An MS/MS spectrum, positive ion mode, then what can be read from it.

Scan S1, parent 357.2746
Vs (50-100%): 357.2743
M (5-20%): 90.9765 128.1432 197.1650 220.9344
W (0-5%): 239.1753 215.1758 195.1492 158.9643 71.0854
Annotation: Unknown. Retention time: 336 s.

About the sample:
Source given for the study: food fermentation metagenome
MS platform: Q Exactive
Study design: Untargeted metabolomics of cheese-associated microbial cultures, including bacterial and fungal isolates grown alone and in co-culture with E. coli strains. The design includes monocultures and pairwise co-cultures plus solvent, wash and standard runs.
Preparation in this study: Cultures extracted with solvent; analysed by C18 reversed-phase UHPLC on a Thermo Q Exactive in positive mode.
Method: C18 RP-UHPLC positive, Q Exactive
Data set: cheese cultures - Jan 2018
Repository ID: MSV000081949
